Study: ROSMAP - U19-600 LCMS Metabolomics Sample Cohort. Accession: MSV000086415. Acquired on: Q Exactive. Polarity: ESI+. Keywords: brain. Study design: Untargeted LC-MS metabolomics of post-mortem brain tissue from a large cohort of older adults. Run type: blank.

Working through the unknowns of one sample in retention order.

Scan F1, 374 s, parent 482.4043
64.9781,2.4 / 89.0601,100.0 / 90.0634,3.0 / 90.9771,2.8 / 133.0858,56.5 / 134.0892,4.4 / 151.0965,2.1 / 177.1118,14.2 / 239.1486,3.7 / 283.1747,40.0 C12H27O7+ (loss of C13H29N) / 284.1780,4.3
What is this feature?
C25H56NO7+; most likely C25H52O7 as [M+NH4]+. No structure assigned. Likely class: Organooxygen compounds. Confidence 0.88.
Chance of each structure for C25H52O7 [M+NH4]+: CCCCCCCCCCCCCOCCOCCOCCOCCOCCOCCO (27%) | CCCCCCCCCCCC(C)OCCOCCOCCOCCOCCOCCO (in silico) (8%) | not listed (65%)

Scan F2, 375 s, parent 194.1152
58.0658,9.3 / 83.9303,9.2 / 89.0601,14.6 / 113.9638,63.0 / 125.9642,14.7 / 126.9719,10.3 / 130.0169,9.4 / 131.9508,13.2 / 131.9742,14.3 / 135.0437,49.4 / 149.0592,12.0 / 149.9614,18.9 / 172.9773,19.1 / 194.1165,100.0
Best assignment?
Ion formula C9H17NNaO2+; adduct and structure open. Another ion of the same compound would help confirm this. Much of the strong signal is not assigned to this ion.

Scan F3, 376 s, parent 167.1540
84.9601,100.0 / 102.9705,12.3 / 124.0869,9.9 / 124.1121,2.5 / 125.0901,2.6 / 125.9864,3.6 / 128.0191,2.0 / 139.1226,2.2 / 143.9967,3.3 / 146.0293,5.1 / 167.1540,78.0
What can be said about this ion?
Ion formula probably C10H19N2+. The call may need more than this one scan. Much of the strong signal is not assigned to this ion.

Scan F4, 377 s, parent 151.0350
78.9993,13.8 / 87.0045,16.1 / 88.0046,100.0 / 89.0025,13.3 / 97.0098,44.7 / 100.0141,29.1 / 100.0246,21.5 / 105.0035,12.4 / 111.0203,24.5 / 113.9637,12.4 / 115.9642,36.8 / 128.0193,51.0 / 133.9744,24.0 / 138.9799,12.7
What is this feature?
Likely magnesium adduct ion: MgC5H7N2O2+. A better scan would help confirm this. Confidence 0.73.

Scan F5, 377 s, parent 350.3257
71.0861,5.1 C5H11+ / 81.0190,3.3 / 89.0601,92.4 / 90.0634,4.4 / 90.9770,11.3 / 91.8869,2.8 / 107.0704,5.4 C4H11O3+ / 109.1011,3.1 / 133.0858,14.1 / 151.0963,100.0 C6H15O4+ (loss of C13H29N) / 152.0994,8.3 / 172.9987,3.2 / 313.2118,3.4 / 315.6895,3.0
What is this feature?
Tentatively 2-[2-(2-tridecoxyethoxy)ethoxy]ethanol, CCCCCCCCCCCCCOCCOCCOCCO or a related isomer (C19H40O4, [M+NH4]+). Likely class: Organooxygen compounds. Confidence 0.50.
Chance of each structure for C19H40O4 [M+NH4]+: 2-[2-(2-tridecoxyethoxy)ethoxy]ethanol, CCCCCCCCCCCCCOCCOCCOCCO (50%) | 2-[2-(2-tridecan-2-yloxyethoxy)ethoxy]ethanol, CCCCCCCCCCCC(C)OCCOCCOCCO (9%) | not listed (41%)

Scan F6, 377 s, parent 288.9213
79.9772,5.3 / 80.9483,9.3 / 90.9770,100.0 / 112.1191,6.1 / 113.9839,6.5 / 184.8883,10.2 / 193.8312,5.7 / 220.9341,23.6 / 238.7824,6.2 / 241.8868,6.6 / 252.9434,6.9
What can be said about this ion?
Likely inorganic or metal-containing ion. Confidence 0.80.

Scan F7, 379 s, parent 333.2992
86.0284,4.1 / 89.0601,100.0 / 90.0634,4.6 / 90.9769,5.5 / 91.8885,5.7 / 107.0706,5.4 C4H11O3+ / 108.9299,4.4 / 133.0860,11.9 / 133.1790,4.6 / 151.0962,54.9 C6H15O4+ (loss of C13H26) / 198.7940,4.1 / 212.8202,5.6 / 258.0921,3.9 / 328.8100,4.4
What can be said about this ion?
Tentatively 2-[2-(2-tridecoxyethoxy)ethoxy]ethanol, CCCCCCCCCCCCCOCCOCCOCCO or a related isomer (C19H40O4, [M+H]+). Likely class: Organooxygen compounds. A better scan would help confirm this. Confidence 0.59.
Chance of each structure for C19H40O4 [M+H]+: 2-[2-(2-tridecoxyethoxy)ethoxy]ethanol, CCCCCCCCCCCCCOCCOCCOCCO (59%) | 2-[2-[2-(11-methyldodecoxy)ethoxy]ethoxy]ethanol, CC(C)CCCCCCCCCCOCCOCCOCCO (4%) | not listed (37%)

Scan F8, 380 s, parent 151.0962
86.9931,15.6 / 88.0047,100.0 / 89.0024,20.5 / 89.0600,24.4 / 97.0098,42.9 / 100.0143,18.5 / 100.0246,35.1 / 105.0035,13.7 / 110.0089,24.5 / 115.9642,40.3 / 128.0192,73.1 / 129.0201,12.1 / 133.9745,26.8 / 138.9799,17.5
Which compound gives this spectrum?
Ion formula probably C6H15O4+. Much of the strong signal is not assigned to this ion.

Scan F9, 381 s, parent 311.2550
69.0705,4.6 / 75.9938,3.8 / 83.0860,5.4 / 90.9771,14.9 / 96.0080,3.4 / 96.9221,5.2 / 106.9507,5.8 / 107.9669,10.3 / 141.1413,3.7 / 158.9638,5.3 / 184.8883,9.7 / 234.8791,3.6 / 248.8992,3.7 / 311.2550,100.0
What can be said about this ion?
Ion formula C17H36NaO3+; adduct and structure open. Another ion of the same compound would help confirm this.

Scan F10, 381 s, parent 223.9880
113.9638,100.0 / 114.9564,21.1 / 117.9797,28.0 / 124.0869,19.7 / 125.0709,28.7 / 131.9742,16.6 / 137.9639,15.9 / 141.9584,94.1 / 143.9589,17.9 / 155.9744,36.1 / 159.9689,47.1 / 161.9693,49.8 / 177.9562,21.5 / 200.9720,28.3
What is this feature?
Likely inorganic or metal-containing ion. Confidence 0.80.

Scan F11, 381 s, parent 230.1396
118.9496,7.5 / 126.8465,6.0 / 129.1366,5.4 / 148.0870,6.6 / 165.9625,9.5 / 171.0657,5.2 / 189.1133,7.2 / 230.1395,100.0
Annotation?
Ion formula probably C12H16N5+. A better scan would help confirm this.

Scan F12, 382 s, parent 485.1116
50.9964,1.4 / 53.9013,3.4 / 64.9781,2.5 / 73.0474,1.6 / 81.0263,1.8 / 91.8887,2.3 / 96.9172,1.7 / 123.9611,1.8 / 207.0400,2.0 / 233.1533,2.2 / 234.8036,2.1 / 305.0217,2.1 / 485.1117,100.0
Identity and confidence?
Ion formula C23H21F3N2NaO3S+; adduct and structure open. Another ion of the same compound would help confirm this.

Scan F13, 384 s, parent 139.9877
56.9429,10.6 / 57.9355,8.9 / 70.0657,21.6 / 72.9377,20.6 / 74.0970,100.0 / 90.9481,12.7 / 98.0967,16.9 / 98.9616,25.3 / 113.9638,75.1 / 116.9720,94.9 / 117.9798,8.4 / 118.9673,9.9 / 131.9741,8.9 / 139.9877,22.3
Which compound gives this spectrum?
Likely inorganic or metal-containing ion. A better scan would help confirm this. Confidence 0.78.

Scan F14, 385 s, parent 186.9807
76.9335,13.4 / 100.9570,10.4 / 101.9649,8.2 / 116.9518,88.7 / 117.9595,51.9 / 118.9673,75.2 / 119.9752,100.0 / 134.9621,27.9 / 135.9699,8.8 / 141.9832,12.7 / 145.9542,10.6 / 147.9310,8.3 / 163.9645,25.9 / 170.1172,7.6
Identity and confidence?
Likely inorganic or metal-containing ion. Confidence 0.80.

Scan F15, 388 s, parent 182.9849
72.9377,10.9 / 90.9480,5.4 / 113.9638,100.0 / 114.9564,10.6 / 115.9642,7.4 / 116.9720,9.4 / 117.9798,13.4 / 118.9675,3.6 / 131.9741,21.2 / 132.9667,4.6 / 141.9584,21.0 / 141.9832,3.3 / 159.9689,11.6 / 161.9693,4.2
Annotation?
Likely inorganic or metal-containing ion. Confidence 0.80.

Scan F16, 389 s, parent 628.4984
89.0601,100.0 C4H9O2+ / 91.8868,4.2 / 97.8980,3.8 / 133.0857,53.2 C6H13O3+ / 177.1119,14.7 C8H17O4+ / 199.1571,4.1 / 234.2558,3.9 / 275.7233,4.0 / 383.6539,4.1 / 403.0336,3.5 / 409.3889,3.9 / 410.7636,4.3 / 415.2534,6.9 C18H39O10+ / 609.4998,4.4
What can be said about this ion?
Tentatively CCCCCCCCCCCCCCOCCOCCOCCOCCOCCOCCOCCOCCOCCO or a related isomer (C32H66O10, [M+NH4]+). Likely class: Organooxygen compounds. Confidence 0.64.
Chance of each structure for C32H66O10 [M+NH4]+: CCCCCCCCCCCCCCOCCOCCOCCOCCOCCOCCOCCOCCOCCO (64%) | not listed (36%)

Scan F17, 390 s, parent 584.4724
87.0446,2.8 / 89.0601,100.0 C4H9O2+ / 90.0635,6.5 / 133.0858,71.1 C6H13O3+ / 134.0890,4.2 / 177.1119,14.2 C8H17O4+ / 327.1998,3.4 / 359.8672,2.7 / 370.9845,2.6 / 371.2257,11.5 / 383.1996,2.8 / 436.4673,2.5 / 458.2832,2.7 / 476.0447,2.8
What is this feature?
Tentatively CCCCCCCCCCCCCCOCCOCCOCCOCCOCCOCCOCCOCCO or a related isomer (C30H62O9, [M+NH4]+). Likely class: Organooxygen compounds. A better scan would help confirm this. Confidence 0.55.
Chance of each structure for C30H62O9 [M+NH4]+: CCCCCCCCCCCCCCOCCOCCOCCOCCOCCOCCOCCOCCO (55%) | not listed (45%)

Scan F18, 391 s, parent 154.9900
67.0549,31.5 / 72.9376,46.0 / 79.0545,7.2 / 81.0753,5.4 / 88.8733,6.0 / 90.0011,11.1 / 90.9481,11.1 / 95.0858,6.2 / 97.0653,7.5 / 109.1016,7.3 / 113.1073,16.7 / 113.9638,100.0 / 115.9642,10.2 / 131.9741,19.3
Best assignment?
Likely iron adduct ion: FeC4H7N2O+. Confidence 0.94.

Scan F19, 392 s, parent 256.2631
50.9093,1.7 / 51.9793,1.9 / 57.0705,4.1 C4H9+ (loss of C12H25NO) / 69.0706,2.6 C5H9+ (loss of C11H25NO) / 80.9483,5.2 / 85.0862,2.3 / 88.0761,12.8 C4H10NO+ (loss of C12H24) / 91.8877,5.1 / 102.0916,7.2 C5H12NO+ (loss of C11H22) / 225.2858,2.0 / 247.1283,2.0 / 248.2584,2.1 / 256.2630,100.0 C16H34NO+ precursor
What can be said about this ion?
Tentatively Palmitamide, CCCCCCCCCCCCCCCC(N)=O or a related isomer (C16H33NO, [M+H]+). Confidence 0.64.
Chance of each structure for C16H33NO [M+H]+: Palmitamide, CCCCCCCCCCCCCCCC(N)=O (43%) | 4-Dodecylmorpholine, CCCCCCCCCCCCN1CCOCC1 (5%) | not listed (52%)

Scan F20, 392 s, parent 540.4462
64.9781,2.1 / 87.0445,3.4 / 89.0601,100.0 / 90.0635,4.7 / 90.9770,3.1 / 107.0706,2.6 / 133.0858,70.5 / 134.0894,4.8 / 177.1118,11.8 / 239.1490,3.1 / 283.1745,3.9 / 327.2007,22.3 C14H31O8+ / 328.2047,3.4
Annotation?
Tentatively CCCCCCCCCCCCCCOCCOCCOCCOCCOCCOCCOCCO or a related isomer (C28H58O8, [M+NH4]+). Likely class: Organooxygen compounds. Confidence 0.60.
Chance of each structure for C28H58O8 [M+NH4]+: CCCCCCCCCCCCCCOCCOCCOCCOCCOCCOCCOCCO (60%) | not listed (40%)

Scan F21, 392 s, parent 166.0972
59.0610,5.8 C2H7N2+ (loss of C6H5NO) / 83.0608,10.8 C4H7N2+ (loss of C4H5NO) / 84.9601,100.0 / 102.9705,12.3 / 107.0604,5.9 C6H7N2+ (loss of C2H5NO) / 115.9642,3.0 / 120.0807,3.9 / 124.0869,96.3 C6H10N3+ (loss of C2H2O) / 125.0709,15.6 C6H9N2O+ (loss of C2H3N) / 125.0902,7.5 / 125.9863,3.4 / 139.1228,3.5 / 148.0865,11.0 C8H10N3+ (loss of H2O) / 166.0972,40.1 C8H12N3O+ precursor
What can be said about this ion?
C8H12N3O+; most likely C8H11N3O as [M+H]+. No structure assigned. Confidence 0.76.

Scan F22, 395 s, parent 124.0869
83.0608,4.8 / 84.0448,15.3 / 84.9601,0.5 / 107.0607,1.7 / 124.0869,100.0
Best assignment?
Ion formula C6H10N3+; adduct and structure open.

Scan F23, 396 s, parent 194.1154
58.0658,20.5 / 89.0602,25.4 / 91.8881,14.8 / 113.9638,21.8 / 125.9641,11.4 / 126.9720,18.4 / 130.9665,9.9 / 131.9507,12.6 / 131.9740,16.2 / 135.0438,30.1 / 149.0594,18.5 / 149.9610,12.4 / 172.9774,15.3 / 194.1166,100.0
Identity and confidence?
Ion formula C9H17NNaO2+; adduct and structure open. Another ion of the same compound would help confirm this. Much of the strong signal is not assigned to this ion.

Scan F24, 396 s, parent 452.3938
57.0707,2.6 / 89.0601,100.0 / 90.0636,4.9 / 90.9771,4.9 / 107.0707,2.2 / 133.0858,66.0 / 134.0891,6.7 / 151.0962,7.8 C6H15O4+ / 177.1120,8.4 / 195.1228,3.4 / 239.1484,62.5 C10H23O6+ / 240.1523,8.6
Which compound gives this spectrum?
[M+NH4]+ of C24H50O6; probably CCCCCCCCCCCCCCOCCOCCOCCOCCOCCO or a near isomer. Confidence 0.74.
Chance of each structure for C24H50O6 [M+NH4]+: CCCCCCCCCCCCCCOCCOCCOCCOCCOCCO (74%) | not listed (26%)

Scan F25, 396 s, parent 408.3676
71.0861,2.0 / 89.0601,69.2 / 90.0634,3.5 / 107.0704,6.3 C4H11O3+ / 133.0858,35.7 / 134.0892,2.4 / 151.0963,7.3 C6H15O4+ / 177.1120,7.5 / 195.1224,100.0 C8H19O5+ / 196.1258,8.2
Annotation?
Tentatively 2-[2-[2-(2-tetradecoxyethoxy)ethoxy]ethoxy]ethanol, CCCCCCCCCCCCCCOCCOCCOCCOCCO or a related isomer (C22H46O5, [M+NH4]+). Likely class: Organooxygen compounds. Confidence 0.64.
Chance of each structure for C22H46O5 [M+NH4]+: 2-[2-[2-(2-tetradecoxyethoxy)ethoxy]ethoxy]ethanol, CCCCCCCCCCCCCCOCCOCCOCCOCCO (64%) | not listed (36%)

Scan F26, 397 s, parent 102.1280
56.9655,1.0 / 58.0658,3.6 C3H8N+ (loss of C3H8) / 59.0611,10.7 / 60.0451,4.0 / 60.0644,0.8 / 61.0403,1.0 / 72.0813,2.0 C4H10N+ (loss of C2H6) / 74.0970,13.8 C4H12N+ (loss of C2H4) / 75.1003,0.7 / 102.1280,100.0 C6H16N+ precursor
Annotation?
[M+H]+ of C6H15N, probably Triethylamine, CCN(CC)CC. Likely class: Organonitrogen compounds. Confidence 0.80.
Chance of each structure for C6H15N [M+H]+: Triethylamine, CCN(CC)CC (80%) | not listed (20%)

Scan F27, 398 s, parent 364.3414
80.9483,4.6 / 89.0601,76.0 / 90.0635,3.5 / 90.9769,3.0 / 107.0704,4.2 C4H11O3+ / 133.0858,10.3 / 151.0962,100.0 C6H15O4+ / 152.0996,7.3
Best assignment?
Tentatively 2-[2-(2-tetradecoxyethoxy)ethoxy]ethanol, CCCCCCCCCCCCCCOCCOCCOCCO or a related isomer (C20H42O4, [M+NH4]+). Likely class: Organooxygen compounds. Confidence 0.52.
Chance of each structure for C20H42O4 [M+NH4]+: 2-[2-(2-tetradecoxyethoxy)ethoxy]ethanol, CCCCCCCCCCCCCCOCCOCCOCCO (52%) | 2-[2-(2-tetradecan-2-yloxyethoxy)ethoxy]ethanol, CCCCCCCCCCCCC(C)OCCOCCOCCO (5%) | not listed (43%)

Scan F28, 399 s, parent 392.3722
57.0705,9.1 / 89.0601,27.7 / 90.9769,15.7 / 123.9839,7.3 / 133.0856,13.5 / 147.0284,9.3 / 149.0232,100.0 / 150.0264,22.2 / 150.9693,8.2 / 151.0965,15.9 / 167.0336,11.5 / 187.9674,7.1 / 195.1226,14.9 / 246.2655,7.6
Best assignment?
Ion formula C22H50NO4+; adduct and structure open. A better scan would help confirm this.

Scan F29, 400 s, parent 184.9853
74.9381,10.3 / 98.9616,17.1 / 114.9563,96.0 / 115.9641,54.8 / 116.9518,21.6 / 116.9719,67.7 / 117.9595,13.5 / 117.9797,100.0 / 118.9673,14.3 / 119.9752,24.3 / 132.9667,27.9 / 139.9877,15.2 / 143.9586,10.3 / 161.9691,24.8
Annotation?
Likely inorganic or metal-containing ion. A better scan would help confirm this. Confidence 0.78.
